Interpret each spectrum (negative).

dict(id=1, collision_energy=27.5, precursor_mz=543.1503, Mz=np.array([543.1460,405.1184,281.0663,155.0349,145.0294,137.0243,123.0452,121.0294,117.0346,111.0451,109.0294,101.0243,96.9600,93.0345,83.0502,81.0345,71.0138,59.0137]), intensity=np.array([9,15,52,29,100,41,11,17,18,25,8,13,11,26,63,10,13,11]), annotation=["C27H27O12- precursor","C20H21O9-","C13H13O7-","C7H7O4-","C9H5O2-","C7H5O3-","C7H7O2-","C7H5O2-","C8H5O-","C6H7O2-","C6H5O2-","C4H5O3-","","C6H5O-","C5H7O-","C5H5O-","C3H3O2-","C2H3O2-"])
-> [M-H]- of C27H28O12; probably Homaloside D, O=C(OCC1OC(Oc2ccc(O)cc2COC(=O)C2(O)C=CCCC2=O)C(O)C(O)C1O)c1ccccc1 or a near isomer.

dict(id=2, collision_energy=27.5, precursor_mz=579.2805, Mz=np.array([579.2801,339.0711,269.0449,179.0347,177.0404,162.0277,161.0242,145.0293,135.0451,134.0384,133.0294,132.0215,121.0295,117.0346,85.0294,71.0137,61.9883,59.0137]), intensity=np.array([86,1,9,14,3,3,100,5,19,1,31,2,1,3,1,2,2,2]), annotation=["C30H43O11- precursor","","C15H9O5-","C9H7O4-","","","C9H5O3-","C9H5O2-","C8H7O2-","","C8H5O2-","","","","","","",""])
-> Tentatively CC(C)C1(O)CCC2(C)C(OC3OC(COC(=O)C=Cc4ccc(O)c(O)c4)C(O)C(O)C3O)CCC(C)(O)C2C1 or a related isomer (C30H44O11, [M-H]-). Likely class: Prenol lipids.
Chance of each structure for C30H44O11 [M-H]-: 0.32 CC(C)C1(O)CCC2(C)C(OC3OC(COC(=O)C=Cc4ccc(O)c(O)c4)C(O)C(O)C3O)CCC(C)(O)C2C1 | 0.04 CC(C)C1CCC2(C)C(O)CCC(C)(O)C2C1OC1OC(COC(=O)C=Cc2ccc(O)c(O)c2)C(O)C(O)C1O (in silico) | 0.64 something else

dict(id=3, collision_energy=27.5, precursor_mz=537.1974, Mz=np.array([537.1976,375.1447,327.1232,195.0660,191.0712,179.0562,176.0478,165.0555,164.0476,150.0321,149.0243,122.0374,119.0350,113.0246,101.0244,89.0244,71.0137,59.0137]), intensity=np.array([19,17,52,68,40,19,23,100,9,97,29,13,17,13,17,42,34,43]), annotation=["C26H33O12- precursor","C20H23O7-","C19H19O5-","C10H11O4-","C11H11O3-","C6H11O6-","C10H8O3-•","C9H9O3-","","C8H6O3-•","C8H5O3-","C7H6O2-•","C4H7O4-","C5H5O3-","C4H5O3-","C3H5O3-","C3H3O2-","C2H3O2-"])
-> Tentatively COc1cc(C(O)C(COC2OC(CO)C(O)C(O)C2O)Oc2ccc(C=CCO)cc2OC)ccc1O or a related isomer (C26H34O12, [M-H]-).

dict(id=4, collision_energy=27.5, precursor_mz=569.1293, Mz=np.array([569.1290,541.1344,407.0752,406.0687,377.0662,301.0348,300.0272,299.0187,285.0403,284.0323,272.0316,271.0246,255.0297,243.0293,151.0036,145.0292,125.0244,96.9601]), intensity=np.array([100,5,6,26,11,5,11,5,13,4,4,23,6,7,6,7,26,5]), annotation=["C28H25O13- precursor","C27H25O12- (CO lost)","","C22H14O8-•","C21H13O7-","C15H9O7-","C15H8O7-•","","C15H9O6-","C15H8O6-•","","","","C13H7O5-","","C9H5O2-","C6H5O3-",""])
-> C28H25O13-; most likely C28H26O13 as [M-H]-. No structure assigned.
Chance of each structure for C28H26O13 [M-H]-: 0.05 O=c1c(OC2OC(CO)C(O)C(O)C2O)c(-c2ccc(O)c(O)c2)oc2c(Cc3ccc(O)cc3)c(O)cc(O)c12 (in silico) | 0.04 cudranian 2, O=c1c(O)c(-c2ccc(O)c(O)c2)oc2cc(OC3OC(CO)C(O)C(O)C3O)c(Cc3ccc(O)cc3)c(O)c12 | 0.03 CC1OC(Oc2c(-c3ccc(O)cc3)oc3cc(O)cc(O)c3c2=O)C(OCc2cc(O)c(O)c(O)c2)C(O)C1O | 0.88 something else

dict(id=5, collision_energy=27.5, precursor_mz=561.3425, Mz=np.array([61.9882,59.0137]), intensity=np.array([1,100]), annotation=["","C2H3O2-"])
-> C32H49O8-; most likely C32H50O8 as [M-H]-. No structure assigned.
Chance of each structure for C32H50O8 [M-H]-: 0.16 Hemslecin A, CC(=O)OC(C)(C)CCC(=O)C(C)(O)C1C(O)CC2(C)C3CC=C4C(CC(O)C(O)C4(C)C)C3(C)C(=O)CC12C | 0.84 something else

dict(id=6, collision_energy=27.5, precursor_mz=543.1501, Mz=np.array([543.1451,282.0699,281.0663,155.0348,145.0298,137.0244,136.0165,121.0295,120.9964,113.0243,111.0451,109.0292,101.0243,96.9600,93.0345,85.0294,83.0501,71.0137]), intensity=np.array([8,4,100,20,5,47,8,4,57,5,33,5,8,4,36,4,17,6]), annotation=["","","C13H13O7-","C7H7O4-","C9H5O2-","C7H5O3-","","C7H5O2-","","C5H5O3-","C6H7O2-","C6H5O2-","C4H5O3-","","C6H5O-","C4H5O2-","C5H7O-","C3H3O2-"])
-> [M-H]- of C27H28O12; probably Homaloside D, O=C(OCC1OC(Oc2ccc(O)cc2COC(=O)C2(O)C=CCCC2=O)C(O)C(O)C1O)c1ccccc1 or a near isomer.

dict(id=7, collision_energy=27.5, precursor_mz=554.3014, Mz=np.array([505.3123,504.3093,280.2361,279.2326,242.0796,168.0426,78.9590,61.9882,59.0138]), intensity=np.array([3,40,6,100,3,1,6,1,2]), annotation=["","","","C18H31O2-","","","","",""])
-> Probably LPC 18:2, C26H50NO7P, as [M+Cl]-.

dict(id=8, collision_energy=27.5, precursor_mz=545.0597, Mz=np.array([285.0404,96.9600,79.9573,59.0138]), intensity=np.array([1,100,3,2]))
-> Likely inorganic or metal-containing ion.

dict(id=9, collision_energy=27.5, precursor_mz=576.3298, Mz=np.array([503.2971,502.2933,278.2202,277.2167,242.0796,224.0686,168.0429,152.9957,78.9589,59.0137]), intensity=np.array([3,40,6,100,3,1,1,1,5,18]), annotation=["","C25H45NO7P- (C3H6O2 lost)","","C18H29O2-","","","","","O3P-","C2H3O2-"])
-> C28H51NO9P-; most likely C26H48NO7P as [M+CH3COO]-. No structure assigned. Likely class: Glycerophospholipids.

dict(id=10, collision_energy=27.5, precursor_mz=547.1564, Mz=np.array([485.1549,467.1451,371.1246,295.1089,253.0723,191.0557,175.0245,173.0816,157.0140,139.0035,131.0712,125.0243,115.0036,111.0087,96.9600,87.0086,71.0137,59.0137]), intensity=np.array([9,8,12,8,6,8,100,7,28,16,15,12,58,9,15,35,20,20]), annotation=["","C24H23N2O8- (CH4O4 lost)","C19H19N2O6-","C17H15N2O3-","C12H13O6-","C7H11O6-","C6H7O6-","C8H13O4-","C6H5O5-","","C6H11O3-","C6H5O3-","C4H3O4-","C5H3O3-","","C3H3O3-","C3H3O2-","C2H3O2-"])
-> Best ion formula, uncertain: C25H27N2O12-.

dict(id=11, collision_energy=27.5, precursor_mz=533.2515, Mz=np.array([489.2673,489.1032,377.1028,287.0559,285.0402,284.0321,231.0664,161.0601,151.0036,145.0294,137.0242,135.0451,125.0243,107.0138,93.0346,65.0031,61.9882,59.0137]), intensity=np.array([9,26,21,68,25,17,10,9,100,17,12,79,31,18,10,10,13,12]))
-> Small ions: 59.0137 C2H3O2-.

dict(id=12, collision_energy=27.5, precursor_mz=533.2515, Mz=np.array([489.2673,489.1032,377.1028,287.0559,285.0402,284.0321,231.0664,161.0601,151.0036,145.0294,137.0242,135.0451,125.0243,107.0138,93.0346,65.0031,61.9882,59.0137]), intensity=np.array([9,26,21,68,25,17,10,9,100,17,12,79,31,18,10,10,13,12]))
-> Small ions: 59.0137 C2H3O2-.

dict(id=13, collision_energy=27.5, precursor_mz=555.2230, Mz=np.array([525.2119,477.1913,329.1390,195.0660,180.0424,177.0554,175.0761,165.0555,164.0480,160.0526,150.0321,149.0243,133.0295,123.0451,122.0373,121.0294,96.9600,93.0346]), intensity=np.array([10,23,26,66,6,4,8,100,6,8,97,18,4,5,13,9,7,5]), annotation=["C29H33O9- (CH2O lost)","C28H29O7- (C2H6O3 lost)","C19H21O5-","C10H11O4-","","","C11H11O2-","C9H9O3-","","","C8H6O3-•","C8H5O3-","","C7H7O2-","C7H6O2-•","C7H5O2-","","C6H5O-"])
-> Tentatively COc1cc(CC2COC(c3ccc(OC(CO)C(O)c4ccc(O)c(OC)c4)c(OC)c3)C2CO)ccc1O or a related isomer (C30H36O10, [M-H]-).
Chance of each structure for C30H36O10 [M-H]-: 0.20 COc1cc(CC2COC(c3ccc(OC(CO)C(O)c4ccc(O)c(OC)c4)c(OC)c3)C2CO)ccc1O | 0.03 COc1cc(C(O)C(CO)Oc2ccc(CC3COC(c4ccc(O)c(OC)c4)C3CO)cc2OC)ccc1O | 0.77 something else

dict(id=14, collision_energy=27.5, precursor_mz=568.3484, Mz=np.array([506.3563,505.3528,487.3421,459.3470,443.3499,413.3421,397.3484,383.3307,225.0079,164.9865,94.9809,80.9651,69.9609,61.9882]), intensity=np.array([5,40,5,10,2,2,2,1,2,1,2,7,1,100]), annotation=["","","","C29H47O4-","","","","","","","","","",""])
-> Best ion formula, uncertain: C30H50NO9-.

dict(id=15, collision_energy=27.5, precursor_mz=552.2856, Mz=np.array([503.2957,502.2934,278.2200,277.2168,242.0788,233.2276,224.0689,168.0428,152.9958,78.9589,61.9882,59.0138]), intensity=np.array([8,97,6,100,3,1,12,5,4,28,2,2]), annotation=["","","","C18H29O2-","","","C7H15NO5P-","","","","",""])
-> A weak lead: LPC 18:3, C26H48NO7P, [M+Cl]-.

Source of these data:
Organism listed for the study: Salix chienii
Acquired on: Q Exactive
Study: Reference metabolome of Salix chienii, several tissues, redundant spectra removed
